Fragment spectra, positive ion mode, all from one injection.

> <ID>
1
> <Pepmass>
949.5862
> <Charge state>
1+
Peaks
89.060[72]; 133.086[56]; 251.046[439] = C12H12O4P+; 307.109[619] = C16H20O4P+; 308.111[98]; 363.171[1000]; 364.175[257]; 397.329[179]
419.234[469]; 420.237[110]; 475.297[161]; 476.309[48]
Result: Best ion formula, uncertain: C56H87O8P2+. Eluted at 6.5 min.
Possible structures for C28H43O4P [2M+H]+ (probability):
- bis(2,4-ditert-butylphenyl) hydrogen phosphate, CC(C)(C)c1ccc(OP(=O)(O)Oc2ccc(C(C)(C)C)cc2C(C)(C)C)c(C(C)(C)C)c1 (0.30)
- none of these (0.70)

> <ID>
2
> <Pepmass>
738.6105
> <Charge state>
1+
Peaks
89.060[117]; 133.086[56]; 145.122[1000] = C8H17O2+; 146.126[81]; 447.347[105]
Result: Best ion formula, uncertain: C40H84NO10+. This ion alone may not settle the call. Eluted at 6.4 min.

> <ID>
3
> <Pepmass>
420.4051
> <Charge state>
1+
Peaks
85.102[152] = C6H13+; 87.045[84] = C4H7O2+; 89.060[1000]; 90.063[42]; 107.071[71] = C4H11O3+; 133.086[252]; 151.096[557] = C6H15O4+; 152.100[45]
195.123[42]; 403.378[122] = C24H51O4+ (loss of NH3); 405.355[44]
Result: [M+NH4]+ of C24H50O4; a weak lead is 2-[2-(2-octadecoxyethoxy)ethoxy]ethanol, CCCCCCCCCCCCCCCCCCOCCOCCOCCO or something close to it. Eluted at 6.3 min.
Possible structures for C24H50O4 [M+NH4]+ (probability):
- 2-[2-(2-octadecoxyethoxy)ethoxy]ethanol, CCCCCCCCCCCCCCCCCCOCCOCCOCCO (0.65)
- CC(C)CCCCCCCCCCCCCCCOCCOCCOCCO (in silico) (0.03)
- none of these (0.32)

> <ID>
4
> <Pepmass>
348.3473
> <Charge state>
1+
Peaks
85.102[150] = C6H13+; 89.060[783]; 107.071[1000] = C4H11O3+; 151.096[149]; 331.325[113]
Result: Likely formula C20H42O3 ([M+NH4]+, ion C20H46NO3+). Eluted at 6.5 min.
Possible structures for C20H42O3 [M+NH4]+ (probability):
- 2-(2-hexadecoxyethoxy)ethanol, CCCCCCCCCCCCCCCCOCCOCCO (0.45)
- none of these (0.55)

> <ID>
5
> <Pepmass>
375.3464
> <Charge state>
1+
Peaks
85.102[187] = C6H13+; 87.045[98]; 89.060[1000]; 133.086[195]; 151.096[330] = C6H15O4+
Result: Likely 2-[2-(2-hexadecoxyethoxy)ethoxy]ethanol, CCCCCCCCCCCCCCCCOCCOCCOCCO or a close isomer (C22H46O4, [M+H]+). Eluted at 6.6 min.
Possible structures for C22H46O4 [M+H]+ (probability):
- 2-[2-(2-hexadecoxyethoxy)ethoxy]ethanol, CCCCCCCCCCCCCCCCOCCOCCOCCO (0.70)
- none of these (0.30)

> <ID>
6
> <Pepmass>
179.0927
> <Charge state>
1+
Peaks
81.045[47] = C4H5N2+ (loss of C4H6N2O); 95.061[231] = C5H7N2+ (loss of C3H4N2O); 96.056[73] = C4H6N3+ (loss of C4H5NO); 97.076[82] = C5H9N2+ (loss of C3H2N2O); 110.072[147] = C5H8N3+ (loss of C3H3NO); 111.092[63] = C6H11N2+ (loss of C2N2O); 111.968[57]; 112.087[119] = C5H10N3+ (loss of C3HNO)
116.972[136]; 120.056[62] = C6H6N3+ (loss of C2H5NO); 122.071[79] = C6H8N3+ (loss of C2H3NO); 136.087[162] = C7H10N3+ (loss of HNCO); 137.082[1000] = C6H9N4+ (loss of C2H2O); 137.107[45]; 138.067[54] = C6H8N3O+ (loss of C2H3N); 138.086[71]
138.102[155]; 139.061[124] = C5H7N4O+ (loss of C3H4); 139.098[107]; 139.988[58]; 161.082[63] = C8H9N4+ (loss of H2O); 162.102[64]; 163.097[40]; 179.093[253] = C8H11N4O+ (precursor)
Result: Likely formula C8H10N4O ([M+H]+, ion C8H11N4O+). Eluted at 6.4 min.

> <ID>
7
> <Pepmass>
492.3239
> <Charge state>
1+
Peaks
251.046[430] = C12H12O4P+; 252.050[63]; 307.109[610] = C16H20O4P+; 308.112[111]; 363.172[1000] = C20H28O4P+; 364.175[259]; 419.234[428] = C24H36O4P+ (loss of C4H11N); 420.238[134]
475.296[169] = C28H44O4P+ (loss of NH3); 476.300[71]
Result: [M+NH4]+ of C28H43O4P; best candidate, uncertain: bis(2,4-ditert-butylphenyl) hydrogen phosphate, CC(C)(C)c1ccc(OP(=O)(O)Oc2ccc(C(C)(C)C)cc2C(C)(C)C)c(C(C)(C)C)c1. Eluted at 6.5 min.
Possible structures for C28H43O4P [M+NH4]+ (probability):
- bis(2,4-ditert-butylphenyl) hydrogen phosphate, CC(C)(C)c1ccc(OP(=O)(O)Oc2ccc(C(C)(C)C)cc2C(C)(C)C)c(C(C)(C)C)c1 (0.64)
- bis(2,6-ditert-butylphenyl) hydrogen phosphate, CC(C)(C)c1cccc(C(C)(C)C)c1OP(=O)(O)Oc1c(C(C)(C)C)cccc1C(C)(C)C (0.04)
- bis(3,5-ditert-butylphenyl) hydrogen phosphate, CC(C)(C)c1cc(OP(=O)(O)Oc2cc(C(C)(C)C)cc(C(C)(C)C)c2)cc(C(C)(C)C)c1 (0.03)
- none of these (0.29)

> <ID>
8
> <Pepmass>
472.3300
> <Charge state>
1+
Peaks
85.102[137] = C6H13+; 89.060[1000] = C4H9O2+; 90.063[44]; 107.071[67] = C4H11O3+; 133.086[309] = C6H13O3+; 151.096[853] = C6H15O4+; 152.100[59]; 375.346[608] = C22H47O4+ (loss of H3NO3S)
376.350[176]
Result: [M+NH4]+ of C22H46O7S; a weak lead is 2-[2-(2-hexadecoxyethoxy)ethoxy]ethyl hydrogen sulfate, CCCCCCCCCCCCCCCCOCCOCCOCCOS(=O)(=O)O or something close to it. Eluted at 6.5 min.
Possible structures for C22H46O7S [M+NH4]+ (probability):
- 2-[2-(2-hexadecoxyethoxy)ethoxy]ethyl hydrogen sulfate, CCCCCCCCCCCCCCCCOCCOCCOCCOS(=O)(=O)O (0.65)
- none of these (0.35)

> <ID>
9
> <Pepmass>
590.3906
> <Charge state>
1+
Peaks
85.102[184] = C6H13+; 87.044[53] = C4H7O2+; 89.060[1000] = C4H9O2+; 97.102[46] = C7H13+; 117.091[64] = C6H13O2+; 133.086[575] = C6H13O3+; 177.112[189] = C8H17O4+; 283.175[197] = C12H27O7+
299.294[62] = C19H39O2+; 493.409[570] = C27H57O7+ (loss of H3NO3S); 494.411[209]; 510.437[96]
Result: Best ion formula, uncertain: C27H60NO10S+. Eluted at 6.4 min.
Possible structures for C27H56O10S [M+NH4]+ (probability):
- CCCCCCCCCCCCCCCOCCOCCOCCOCCOCCOCCOS(=O)(=O)O (0.49)
- none of these (0.51)

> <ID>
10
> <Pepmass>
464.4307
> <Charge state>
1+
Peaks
85.102[166] = C6H13+; 89.060[1000]; 90.063[46]; 97.102[46] = C7H13+; 107.071[71] = C4H11O3+; 133.086[437]; 151.096[63] = C6H15O4+; 177.112[99]
195.123[367] = C8H19O5+; 447.404[303] = C26H55O5+ (loss of NH3); 448.407[115]
Result: [M+NH4]+ of C26H54O5; a weak lead is 2-[2-[2-(2-octadecoxyethoxy)ethoxy]ethoxy]ethanol, CCCCCCCCCCCCCCCCCCOCCOCCOCCOCCO or something close to it. Eluted at 6.3 min.
Possible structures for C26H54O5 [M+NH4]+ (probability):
- 2-[2-[2-(2-octadecoxyethoxy)ethoxy]ethoxy]ethanol, CCCCCCCCCCCCCCCCCCOCCOCCOCCOCCO (0.69)
- none of these (0.31)

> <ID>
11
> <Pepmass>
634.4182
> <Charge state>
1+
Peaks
83.087[40]; 85.077[40]; 85.102[169] = C6H13+; 87.045[54] = C4H7O2+; 89.060[1000] = C4H9O2+; 90.064[50]; 97.102[57] = C7H13+; 117.091[65] = C6H13O2+
133.086[607] = C6H13O3+; 177.112[218] = C8H17O4+; 299.294[58] = C19H39O2+; 327.201[135] = C14H31O8+; 343.326[48]; 471.366[65]; 537.435[410] = C29H61O8+ (loss of H3NO3S); 538.438[165]
554.462[183]; 555.464[75]
Result: Likely formula C29H60O11S ([M+NH4]+, ion C29H64NO11S+). Eluted at 6.4 min.
Possible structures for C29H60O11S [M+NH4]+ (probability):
- CCCCCCCCCCCCCCCOCCOCCOCCOCCOCCOCCOCCOS(=O)(=O)O (in silico) (0.15)
- none of these (0.85)

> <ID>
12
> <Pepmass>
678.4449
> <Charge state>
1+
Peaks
83.087[41]; 85.077[54]; 85.102[172] = C6H13+; 87.045[80] = C4H7O2+; 89.060[1000] = C4H9O2+; 97.102[66] = C7H13+; 117.091[89] = C6H13O2+; 133.086[627] = C6H13O3+
177.112[235] = C8H17O4+; 221.142[46]; 299.293[78] = C19H39O2+; 343.321[47] = C21H43O3+; 371.226[101]; 471.366[70]; 515.390[58]; 581.462[342] = C31H65O9+ (loss of H3NO3S)
582.466[155]; 598.488[229]; 599.491[102]
Result: Likely formula C31H64O12S ([M+NH4]+, ion C31H68NO12S+). Eluted at 6.4 min.
Possible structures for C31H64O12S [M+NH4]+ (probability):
- CCCCCCCCCCCCCCCOCCOCCOCCOCCOCCOCCOCCOCCOS(=O)(=O)O (in silico) (0.17)
- none of these (0.83)

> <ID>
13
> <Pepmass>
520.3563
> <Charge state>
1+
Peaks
85.102[117] = C6H13+; 87.045[92]; 89.060[574]; 110.072[45]; 117.092[44]; 133.086[329]; 177.112[128]; 221.141[44]
251.046[369] = C12H12O4P+; 252.050[106]; 307.109[606] = C16H20O4P+; 308.112[188]; 363.172[1000] = C20H28O4P+; 364.175[364]; 365.185[77]; 397.329[409]
419.234[382] = C24H36O4P+; 420.237[202]; 421.249[48] = C24H38O4P+ (loss of C6H13N); 441.363[63]; 475.296[179] = C28H44O4P+ (loss of C2H7N); 476.303[97]; 477.306[49]; 520.357[87] = C30H51NO4P+ (precursor)
Result: Best ion formula, uncertain: C30H51NO4P+. A better scan would help confirm this. Eluted at 6.5 min.
Possible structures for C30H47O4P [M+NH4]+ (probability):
- bis(2,4-ditert-butylphenyl) ethyl phosphate, CCOP(=O)(Oc1ccc(C(C)(C)C)cc1C(C)(C)C)Oc1ccc(C(C)(C)C)cc1C(C)(C)C (0.33)
- none of these (0.67)

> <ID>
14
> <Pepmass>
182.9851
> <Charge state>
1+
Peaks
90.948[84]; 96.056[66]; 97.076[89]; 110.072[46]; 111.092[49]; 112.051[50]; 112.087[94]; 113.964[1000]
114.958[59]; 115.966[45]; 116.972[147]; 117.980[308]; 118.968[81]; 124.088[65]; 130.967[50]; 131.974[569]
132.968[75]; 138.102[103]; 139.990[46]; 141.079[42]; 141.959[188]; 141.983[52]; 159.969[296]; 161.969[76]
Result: Likely inorganic or metal-containing ion. Eluted at 6.5 min.

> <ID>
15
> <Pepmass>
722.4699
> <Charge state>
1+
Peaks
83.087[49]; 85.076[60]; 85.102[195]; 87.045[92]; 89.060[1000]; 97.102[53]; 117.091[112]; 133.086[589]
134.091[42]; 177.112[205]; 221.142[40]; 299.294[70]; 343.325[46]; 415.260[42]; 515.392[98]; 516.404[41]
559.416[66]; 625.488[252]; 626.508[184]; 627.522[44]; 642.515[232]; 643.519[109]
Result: Neutral losses: SO3 to 642.515. By mass alone: 133.086 C6H13O3+, 117.091 C6H13O2+, 97.102 C7H13+, 89.060 C4H9O2+, 87.045 C4H7O2+, 85.102 C6H13+, 85.076 C4H9N2+. Eluted at 6.4 min.

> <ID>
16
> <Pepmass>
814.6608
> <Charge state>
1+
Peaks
75.045[42] = C3H7O2+; 87.045[70] = C4H7O2+; 89.060[237]; 95.086[42] = C7H11+; 109.101[51] = C8H13+; 113.096[40] = C7H13O+; 115.112[42] = C7H15O+; 129.091[132] = C7H13O2+
131.107[1000] = C7H15O2+; 132.110[64]; 133.086[70]; 143.107[60] = C8H15O2+; 145.122[271] = C8H17O2+; 149.117[266] = C7H17O3+; 163.133[53] = C8H19O3+; 203.164[208] = C11H23O3+
217.180[50] = C12H25O3+; 221.174[140] = C11H25O4+; 275.221[107] = C15H31O4+; 293.232[78] = C15H33O5+; 447.346[74] = C28H47O4+; 691.495[126]; 735.521[68]
Result: Likely formula C43H88O12 ([M+NH4]+, ion C43H92NO12+). A better scan would help confirm this. Eluted at 6.4 min.

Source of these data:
Listed for the study as a whole: Homo sapiens, environmental samples
MS platform: Orbitrap (Q-Exactive)
Study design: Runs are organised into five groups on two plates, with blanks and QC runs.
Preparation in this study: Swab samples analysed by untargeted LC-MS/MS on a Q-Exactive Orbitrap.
Run details: material: swab
Accession: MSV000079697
